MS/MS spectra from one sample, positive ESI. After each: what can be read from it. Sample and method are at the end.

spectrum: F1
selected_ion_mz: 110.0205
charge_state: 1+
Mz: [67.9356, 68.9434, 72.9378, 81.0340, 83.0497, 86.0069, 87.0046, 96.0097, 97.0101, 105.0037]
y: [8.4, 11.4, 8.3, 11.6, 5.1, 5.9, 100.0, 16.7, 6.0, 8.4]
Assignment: Probably not a sample metabolite as such: magnesium adduct ion, MgC2H4N3O+. A better scan would help confirm this. Estimated probability 0.90. RT 6 s.

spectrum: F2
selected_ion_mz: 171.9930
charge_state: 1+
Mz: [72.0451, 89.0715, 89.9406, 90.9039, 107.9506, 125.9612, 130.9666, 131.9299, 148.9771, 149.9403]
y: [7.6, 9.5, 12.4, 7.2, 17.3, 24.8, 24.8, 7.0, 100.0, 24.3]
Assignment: Likely inorganic or metal-containing ion. Estimated probability 0.80. RT 10 s.

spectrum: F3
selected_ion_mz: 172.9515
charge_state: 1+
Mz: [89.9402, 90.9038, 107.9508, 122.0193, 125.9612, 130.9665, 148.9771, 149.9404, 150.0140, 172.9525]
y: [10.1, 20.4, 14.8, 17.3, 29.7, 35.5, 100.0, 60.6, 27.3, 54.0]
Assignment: Likely inorganic or metal-containing ion. Estimated probability 0.80. RT 12 s.

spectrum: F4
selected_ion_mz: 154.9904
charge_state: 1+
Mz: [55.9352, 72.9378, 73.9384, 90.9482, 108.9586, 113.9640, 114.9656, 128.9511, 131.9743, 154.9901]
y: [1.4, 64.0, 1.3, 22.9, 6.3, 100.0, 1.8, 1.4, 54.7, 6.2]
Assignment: Likely inorganic or metal-containing ion. Estimated probability 0.80. RT 13 s.

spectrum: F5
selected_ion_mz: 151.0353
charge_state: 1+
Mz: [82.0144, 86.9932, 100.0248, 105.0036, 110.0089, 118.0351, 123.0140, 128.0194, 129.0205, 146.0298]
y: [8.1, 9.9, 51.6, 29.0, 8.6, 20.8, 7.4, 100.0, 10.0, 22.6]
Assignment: Probably not a sample metabolite as such: magnesium adduct ion, MgC5H7N2O2+. Estimated probability 0.79. RT 14 s.

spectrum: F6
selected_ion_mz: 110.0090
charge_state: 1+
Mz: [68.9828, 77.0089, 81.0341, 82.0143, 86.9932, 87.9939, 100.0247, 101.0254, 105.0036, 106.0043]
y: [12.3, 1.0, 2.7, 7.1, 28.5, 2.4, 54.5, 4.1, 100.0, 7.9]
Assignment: Probably not a sample metabolite as such: magnesium adduct ion, MgC3H4NO2+. Estimated probability 0.96. RT 14 s.

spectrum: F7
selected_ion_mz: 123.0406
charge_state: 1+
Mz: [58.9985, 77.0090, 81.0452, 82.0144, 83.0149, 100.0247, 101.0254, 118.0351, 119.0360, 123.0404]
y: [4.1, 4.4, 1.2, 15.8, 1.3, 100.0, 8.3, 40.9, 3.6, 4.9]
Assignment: Probably not a sample metabolite as such: magnesium adduct ion, MgC4H7N2O+. Estimated probability 0.89. RT 14 s.

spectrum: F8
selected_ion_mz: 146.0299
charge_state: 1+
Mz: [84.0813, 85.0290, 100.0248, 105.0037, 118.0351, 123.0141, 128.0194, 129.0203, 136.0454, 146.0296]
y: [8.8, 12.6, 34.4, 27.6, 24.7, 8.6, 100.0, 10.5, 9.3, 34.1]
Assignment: Probably not a sample metabolite as such: magnesium adduct ion, MgC3H8NO4+. Estimated probability 0.95. RT 14 s.

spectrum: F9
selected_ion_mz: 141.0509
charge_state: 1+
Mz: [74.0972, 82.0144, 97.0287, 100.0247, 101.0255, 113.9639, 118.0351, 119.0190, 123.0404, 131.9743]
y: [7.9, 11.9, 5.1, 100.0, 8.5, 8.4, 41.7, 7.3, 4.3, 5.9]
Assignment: Probably not a sample metabolite as such: magnesium adduct ion, MgC4H9N2O2+. Estimated probability 0.52. RT 14 s.

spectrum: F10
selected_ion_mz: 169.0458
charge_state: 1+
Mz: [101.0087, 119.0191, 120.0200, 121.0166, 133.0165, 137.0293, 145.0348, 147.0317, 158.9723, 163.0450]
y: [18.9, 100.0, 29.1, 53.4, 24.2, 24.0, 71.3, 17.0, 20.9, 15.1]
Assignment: Probably not a sample metabolite as such: magnesium adduct ion, MgC5H9N2O3+. A better scan would help confirm this. Estimated probability 0.91. RT 14 s.

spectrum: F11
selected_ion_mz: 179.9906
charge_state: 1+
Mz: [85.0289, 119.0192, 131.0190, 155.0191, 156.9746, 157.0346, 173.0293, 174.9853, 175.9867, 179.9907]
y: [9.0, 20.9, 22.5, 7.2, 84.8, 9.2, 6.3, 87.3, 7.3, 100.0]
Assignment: Likely inorganic or metal-containing ion. A better scan would help confirm this. Estimated probability 0.78. RT 15 s.

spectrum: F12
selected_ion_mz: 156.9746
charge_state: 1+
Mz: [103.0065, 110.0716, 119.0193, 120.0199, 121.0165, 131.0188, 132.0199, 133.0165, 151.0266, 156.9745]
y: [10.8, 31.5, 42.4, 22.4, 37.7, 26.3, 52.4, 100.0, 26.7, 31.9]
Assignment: No annotation. RT 15 s.

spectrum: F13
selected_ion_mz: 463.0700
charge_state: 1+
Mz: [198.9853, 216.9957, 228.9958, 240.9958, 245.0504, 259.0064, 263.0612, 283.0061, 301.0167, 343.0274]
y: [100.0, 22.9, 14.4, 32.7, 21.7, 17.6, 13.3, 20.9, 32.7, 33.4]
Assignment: Formula candidates: C15H20NaO15+ (score 0.28, explains 94%). Mass differences fit C6H10O5 to 301.0167, C6H12O6 to 283.0061. RT 17 s.

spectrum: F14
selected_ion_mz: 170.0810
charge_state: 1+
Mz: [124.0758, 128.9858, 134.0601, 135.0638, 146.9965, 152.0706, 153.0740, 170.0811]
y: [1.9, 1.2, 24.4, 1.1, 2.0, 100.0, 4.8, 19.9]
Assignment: Likely pyridoxine, Cc1ncc(CO)c(CO)c1O (C8H11NO3, [M+H]+). Likely class: Pyridines and derivatives. Estimated probability 0.79. RT 22 s.
Structure candidates for C8H11NO3 [M+H]+, most likely first: 0.79 pyridoxine, Cc1ncc(CO)c(CO)c1O | 0.21 not listed

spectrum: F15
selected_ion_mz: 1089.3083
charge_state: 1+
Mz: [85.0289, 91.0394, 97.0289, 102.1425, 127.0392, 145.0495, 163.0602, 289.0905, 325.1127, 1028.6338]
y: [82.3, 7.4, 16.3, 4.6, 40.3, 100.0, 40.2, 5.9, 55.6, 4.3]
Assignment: Unknown. RT 23 s.

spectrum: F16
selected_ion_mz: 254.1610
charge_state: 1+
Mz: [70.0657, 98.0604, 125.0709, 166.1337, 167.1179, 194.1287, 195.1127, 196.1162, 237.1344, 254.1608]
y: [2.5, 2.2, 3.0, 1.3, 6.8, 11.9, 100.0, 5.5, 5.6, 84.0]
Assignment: [M+H]+ of C11H19N5O2; a weak lead is Verpacamide A, NC(N)=NCCCC1NC(=O)C2CCCN2C1=O or something close to it. Estimated probability 0.60. RT 24 s.
Structure candidates for C11H19N5O2 [M+H]+, most likely first: 0.60 Verpacamide A, NC(N)=NCCCC1NC(=O)C2CCCN2C1=O | 0.40 not listed

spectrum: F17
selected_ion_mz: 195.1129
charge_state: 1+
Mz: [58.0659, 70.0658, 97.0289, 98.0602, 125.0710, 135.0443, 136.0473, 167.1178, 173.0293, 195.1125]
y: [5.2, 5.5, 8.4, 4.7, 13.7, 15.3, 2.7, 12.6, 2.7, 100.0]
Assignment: [M+H]+ of C10H14N2O2; a weak lead is O=C1C2CCCN2C(=O)C2CCCN12 or something close to it. Likely class: Carboxylic acids and derivatives. Estimated probability 0.53. RT 24 s.
Structure candidates for C10H14N2O2 [M+H]+, most likely first: 0.53 O=C1C2CCCN2C(=O)C2CCCN12 | 0.15 C=CCC1NC(=O)C2CCCN2C1=O | 0.03 O=C1NC(C2CC2)C(=O)N2CCCC12 | 0.29 not listed

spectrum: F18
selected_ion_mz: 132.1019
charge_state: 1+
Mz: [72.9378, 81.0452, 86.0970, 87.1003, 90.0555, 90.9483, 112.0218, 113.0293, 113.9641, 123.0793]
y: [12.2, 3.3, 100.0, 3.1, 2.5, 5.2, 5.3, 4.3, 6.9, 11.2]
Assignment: [M+H]+ of C6H13NO2; a weak lead is Leucine, CC(C)CC(N)C(=O)O or something close to it. Likely class: Carboxylic acids and derivatives. Estimated probability 0.60. RT 24 s.
Structure candidates for C6H13NO2 [M+H]+, most likely first: 0.60 Leucine, CC(C)CC(N)C(=O)O | 0.08 Isoleucine, CCC(C)C(N)C(=O)O | 0.32 not listed

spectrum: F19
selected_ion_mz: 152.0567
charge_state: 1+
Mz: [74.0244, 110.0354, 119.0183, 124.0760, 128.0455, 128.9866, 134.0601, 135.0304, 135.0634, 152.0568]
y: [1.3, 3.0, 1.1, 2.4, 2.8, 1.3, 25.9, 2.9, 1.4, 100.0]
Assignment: Ion formula C5H6N5O+; adduct and structure open. RT 26 s.

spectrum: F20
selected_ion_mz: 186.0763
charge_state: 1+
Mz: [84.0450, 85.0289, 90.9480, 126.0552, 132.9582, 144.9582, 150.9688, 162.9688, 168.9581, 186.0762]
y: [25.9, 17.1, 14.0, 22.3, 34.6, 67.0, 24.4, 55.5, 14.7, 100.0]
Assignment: Ion formula C8H12NO4+; adduct and structure open. A better scan would help confirm this. Much of the strong signal is not assigned to this ion. RT 29 s.

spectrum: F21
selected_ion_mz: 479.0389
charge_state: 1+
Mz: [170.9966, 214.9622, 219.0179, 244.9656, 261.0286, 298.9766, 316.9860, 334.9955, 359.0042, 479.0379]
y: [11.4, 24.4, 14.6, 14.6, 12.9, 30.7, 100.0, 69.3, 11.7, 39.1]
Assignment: Mass differences fit C6H10O5 to 316.9860, C6H12O6 to 298.9766. RT 31 s.

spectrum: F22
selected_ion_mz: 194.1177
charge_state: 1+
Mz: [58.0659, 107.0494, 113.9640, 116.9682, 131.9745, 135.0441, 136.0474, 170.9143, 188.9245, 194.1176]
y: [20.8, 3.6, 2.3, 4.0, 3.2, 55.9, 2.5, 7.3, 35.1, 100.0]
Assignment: [M]+ of C11H16NO2; a weak lead is (4-carboxyphenyl)methyl-trimethylazanium, C[N+](C)(C)Cc1ccc(C(=O)O)cc1 or something close to it. Estimated probability 0.51. RT 33 s.
Structure candidates for C11H16NO2 [M]+, most likely first: 0.39 (4-carboxyphenyl)methyl-trimethylazanium, C[N+](C)(C)Cc1ccc(C(=O)O)cc1 | 0.03 (3-carboxyphenyl)methyl-trimethylazanium, C[N+](C)(C)Cc1cccc(C(=O)O)c1 | 0.58 not listed

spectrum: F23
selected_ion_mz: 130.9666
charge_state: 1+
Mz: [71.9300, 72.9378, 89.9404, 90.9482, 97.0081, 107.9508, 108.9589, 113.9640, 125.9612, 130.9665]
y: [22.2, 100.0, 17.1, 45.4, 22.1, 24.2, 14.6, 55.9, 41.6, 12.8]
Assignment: Likely inorganic or metal-containing ion. Estimated probability 0.80. RT 34 s.

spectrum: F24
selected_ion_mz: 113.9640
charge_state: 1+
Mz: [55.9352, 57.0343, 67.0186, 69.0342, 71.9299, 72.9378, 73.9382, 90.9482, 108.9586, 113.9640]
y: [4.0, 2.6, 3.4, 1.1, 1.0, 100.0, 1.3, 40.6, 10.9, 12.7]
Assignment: Probably not a sample metabolite as such: iron adduct ion, FeC2H4NO+. Estimated probability 0.97. RT 35 s.

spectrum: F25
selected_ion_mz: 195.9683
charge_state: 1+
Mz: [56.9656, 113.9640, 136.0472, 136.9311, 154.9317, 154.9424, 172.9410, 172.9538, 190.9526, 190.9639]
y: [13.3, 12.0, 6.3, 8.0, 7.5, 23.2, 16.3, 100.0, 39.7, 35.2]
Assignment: Likely inorganic or metal-containing ion. Estimated probability 0.80. RT 36 s.

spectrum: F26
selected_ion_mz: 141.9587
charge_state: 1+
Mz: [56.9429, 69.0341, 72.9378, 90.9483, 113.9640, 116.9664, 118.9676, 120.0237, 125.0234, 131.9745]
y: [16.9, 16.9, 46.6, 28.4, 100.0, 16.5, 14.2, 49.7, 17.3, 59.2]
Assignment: Likely inorganic or metal-containing ion. Estimated probability 0.80. RT 36 s.

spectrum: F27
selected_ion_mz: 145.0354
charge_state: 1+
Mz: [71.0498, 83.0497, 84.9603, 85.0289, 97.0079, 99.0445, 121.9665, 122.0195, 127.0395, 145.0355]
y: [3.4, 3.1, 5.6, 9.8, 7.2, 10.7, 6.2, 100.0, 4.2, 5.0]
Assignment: No confident match or formula. RT 40 s.

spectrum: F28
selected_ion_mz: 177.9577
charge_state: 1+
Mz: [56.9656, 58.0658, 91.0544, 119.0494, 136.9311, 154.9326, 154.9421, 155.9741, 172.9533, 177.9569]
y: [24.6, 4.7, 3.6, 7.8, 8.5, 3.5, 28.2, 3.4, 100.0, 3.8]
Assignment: Likely inorganic or metal-containing ion. Estimated probability 0.80. RT 42 s.

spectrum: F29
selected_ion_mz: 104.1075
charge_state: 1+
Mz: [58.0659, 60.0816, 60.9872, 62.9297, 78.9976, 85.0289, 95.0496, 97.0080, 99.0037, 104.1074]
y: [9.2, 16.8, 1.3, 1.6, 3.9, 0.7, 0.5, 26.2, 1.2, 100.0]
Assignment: Ion formula C5H14NO+; adduct and structure open. RT 45 s.

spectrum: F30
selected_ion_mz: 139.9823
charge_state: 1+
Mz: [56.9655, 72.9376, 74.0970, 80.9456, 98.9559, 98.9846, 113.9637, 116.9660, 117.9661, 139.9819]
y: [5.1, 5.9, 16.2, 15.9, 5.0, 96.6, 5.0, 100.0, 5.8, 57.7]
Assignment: Likely inorganic or metal-containing ion. Estimated probability 0.80. RT 53 s.

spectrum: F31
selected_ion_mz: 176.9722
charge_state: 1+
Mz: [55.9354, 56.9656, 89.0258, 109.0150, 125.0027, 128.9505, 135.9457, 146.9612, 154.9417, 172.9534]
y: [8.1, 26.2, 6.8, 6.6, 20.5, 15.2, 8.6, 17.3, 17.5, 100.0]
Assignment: Likely inorganic or metal-containing ion. Estimated probability 0.80. RT 60 s.

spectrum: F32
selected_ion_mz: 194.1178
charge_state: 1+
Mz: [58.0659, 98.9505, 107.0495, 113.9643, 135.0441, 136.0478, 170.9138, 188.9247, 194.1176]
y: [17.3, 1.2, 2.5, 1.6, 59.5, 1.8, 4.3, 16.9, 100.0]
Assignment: [M]+ of C11H16NO2; a weak lead is (4-carboxyphenyl)methyl-trimethylazanium, C[N+](C)(C)Cc1ccc(C(=O)O)cc1 or something close to it. Likely class: Benzene and substituted derivatives. Estimated probability 0.52. RT 63 s.
Structure candidates for C11H16NO2 [M]+, most likely first: 0.39 (4-carboxyphenyl)methyl-trimethylazanium, C[N+](C)(C)Cc1ccc(C(=O)O)cc1 | 0.03 (3-carboxyphenyl)methyl-trimethylazanium, C[N+](C)(C)Cc1cccc(C(=O)O)c1 | 0.58 not listed

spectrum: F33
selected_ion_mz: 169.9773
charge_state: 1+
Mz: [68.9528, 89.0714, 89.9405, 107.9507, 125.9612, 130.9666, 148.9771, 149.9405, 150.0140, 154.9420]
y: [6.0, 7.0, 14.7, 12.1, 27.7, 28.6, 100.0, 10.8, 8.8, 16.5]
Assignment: Likely inorganic or metal-containing ion. Estimated probability 0.80. RT 72 s.

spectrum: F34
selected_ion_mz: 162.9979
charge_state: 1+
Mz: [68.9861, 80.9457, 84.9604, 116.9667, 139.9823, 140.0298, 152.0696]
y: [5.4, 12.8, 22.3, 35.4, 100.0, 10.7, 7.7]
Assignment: Likely inorganic or metal-containing ion. Estimated probability 0.80. RT 77 s.

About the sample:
MS platform: Q Exactive
Study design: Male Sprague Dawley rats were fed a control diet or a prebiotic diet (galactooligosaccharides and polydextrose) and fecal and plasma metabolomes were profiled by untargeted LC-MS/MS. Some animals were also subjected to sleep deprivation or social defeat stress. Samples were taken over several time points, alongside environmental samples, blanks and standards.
Sample: method: C18 reverse phase, positive mode, Q Exactive; extract: methanol-water methanol-water (1:1); strain: Sprague Dawley; run type: medium control
Project: ONR Primary - Stool and Plasma
Keywords: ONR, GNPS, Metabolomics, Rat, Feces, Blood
